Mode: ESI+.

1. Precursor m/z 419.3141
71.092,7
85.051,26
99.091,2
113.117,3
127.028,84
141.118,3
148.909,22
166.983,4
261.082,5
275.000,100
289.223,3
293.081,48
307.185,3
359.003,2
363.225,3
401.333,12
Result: Composition C26H43O4+; not identified further. This scan alone may not settle the call. Some main peaks are unassigned, so the spectrum may be mixed. RT = 816 s

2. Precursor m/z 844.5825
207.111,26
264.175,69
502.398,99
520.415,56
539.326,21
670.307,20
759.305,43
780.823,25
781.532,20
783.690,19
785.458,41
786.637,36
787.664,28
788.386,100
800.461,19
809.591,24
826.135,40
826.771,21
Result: Tentative composition C49H83NO8P+. This scan alone may not settle the call. Some main peaks are unassigned, so the spectrum may be mixed. RT = 847 s

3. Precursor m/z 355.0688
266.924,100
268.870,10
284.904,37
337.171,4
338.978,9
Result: Likely inorganic or metal-containing ion. (p = 0.65). RT = 815 s

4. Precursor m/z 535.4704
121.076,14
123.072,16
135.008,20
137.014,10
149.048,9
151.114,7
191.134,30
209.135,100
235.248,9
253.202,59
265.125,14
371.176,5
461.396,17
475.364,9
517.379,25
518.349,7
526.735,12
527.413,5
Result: Composition C34H63O4+; not identified further. This scan alone may not settle the call. Some main peaks are unassigned, so the spectrum may be mixed. RT = 818 s

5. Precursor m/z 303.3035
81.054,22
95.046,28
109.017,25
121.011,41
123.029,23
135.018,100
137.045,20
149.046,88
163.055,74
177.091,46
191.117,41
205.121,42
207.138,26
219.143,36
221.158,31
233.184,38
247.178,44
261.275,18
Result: Composition C22H39+; not identified further. This scan alone may not settle the call. Some main peaks are unassigned, so the spectrum may be mixed. RT = 829 s

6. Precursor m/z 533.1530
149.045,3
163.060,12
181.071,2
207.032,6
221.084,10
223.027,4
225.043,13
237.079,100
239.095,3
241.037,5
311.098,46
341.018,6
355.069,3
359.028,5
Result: Ranked ion formulas (unconfirmed): C20H29N4O11S+ (96% of fragment height). RT = 856 s

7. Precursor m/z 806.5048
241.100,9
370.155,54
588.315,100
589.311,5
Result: C48H69N3NaO6+; most likely C48H69N3O6 as [M+Na]+. No structure assigned. This scan alone may not settle the call. (p = 0.75). RT = 844 s.
Possible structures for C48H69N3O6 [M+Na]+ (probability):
  0.30 Irganox 3114, CC(C)(C)c1cc(Cn2c(=O)n(Cc3cc(C(C)(C)C)c(O)c(C(C)(C)C)c3)c(=O)n(Cc3cc(C(C)(C)C)c(O)c(C(C)(C)C)c3)c2=O)cc(C(C)(C)C)c1O
  0.70 other
Annotated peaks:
  m/z 588.315 C33H45N2NaO6+•
  m/z 241.100 C19H13+

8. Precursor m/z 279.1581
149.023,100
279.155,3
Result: Tentatively Dibutyl phthalate, CCCCOC(=O)c1ccccc1C(=O)OCCCC or a related isomer (C16H22O4, [M+H]+). (p = 0.52). RT = 831 s.
Possible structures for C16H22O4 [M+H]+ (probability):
  0.52 Dibutyl phthalate, CCCCOC(=O)c1ccccc1C(=O)OCCCC
  0.07 Diisobutyl phthalate, CC(C)COC(=O)c1ccccc1C(=O)OCC(C)C
  0.05 MEHP, CCCCC(CC)COC(=O)c1ccccc1C(=O)O
  0.36 other
Annotated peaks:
  m/z 149.023 C8H5O3+

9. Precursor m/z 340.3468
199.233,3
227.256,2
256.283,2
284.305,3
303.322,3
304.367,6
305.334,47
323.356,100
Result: Tentative composition C22H44NO+. The selected precursor is its M+2 isotope peak. RT = 828 s

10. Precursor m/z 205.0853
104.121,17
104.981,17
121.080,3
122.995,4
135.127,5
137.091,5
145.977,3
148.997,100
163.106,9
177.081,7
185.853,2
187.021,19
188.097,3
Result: Tentative composition C12H13O3+. This scan alone may not settle the call. Some main peaks are unassigned, so the spectrum may be mixed. RT = 841 s

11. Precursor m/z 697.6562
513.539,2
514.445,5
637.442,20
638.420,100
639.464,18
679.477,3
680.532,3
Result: Composition C44H86N2NaO2+; not identified further. Another ion of the same compound would help confirm this. Some main peaks are unassigned, so the spectrum may be mixed. RT = 833 s

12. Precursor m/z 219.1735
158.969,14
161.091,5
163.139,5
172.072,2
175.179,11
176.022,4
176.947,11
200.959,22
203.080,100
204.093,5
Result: Tentative composition C15H23O+. This scan alone may not settle the call. Some main peaks are unassigned, so the spectrum may be mixed. RT = 845 s

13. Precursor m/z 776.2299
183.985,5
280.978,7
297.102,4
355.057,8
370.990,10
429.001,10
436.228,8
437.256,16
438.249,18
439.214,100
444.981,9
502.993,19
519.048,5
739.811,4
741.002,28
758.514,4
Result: Likely siloxane background ion. This scan alone may not settle the call. (p = 0.93). RT = 830 s

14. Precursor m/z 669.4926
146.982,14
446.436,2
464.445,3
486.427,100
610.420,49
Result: A weak lead: SM 30:1;O2, C35H71N2O6P, [M+Na]+. (p = 0.54). RT = 819 s.
Annotated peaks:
  m/z 610.420 C32H62NNaO6P+ (C3H9N lost)
  m/z 486.427 C30H57NNaO2+
  m/z 146.982 C2H5NaO4P+

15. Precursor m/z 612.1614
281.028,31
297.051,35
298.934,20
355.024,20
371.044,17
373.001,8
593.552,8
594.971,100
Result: Likely siloxane background ion. This scan alone may not settle the call. (p = 0.93). RT = 851 s

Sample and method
Organism: Homo sapiens
Acquired on: LTQ Velos ETD
Material: blood plasma
Method: LC-MS/MS lipidomics positive mode
Clinical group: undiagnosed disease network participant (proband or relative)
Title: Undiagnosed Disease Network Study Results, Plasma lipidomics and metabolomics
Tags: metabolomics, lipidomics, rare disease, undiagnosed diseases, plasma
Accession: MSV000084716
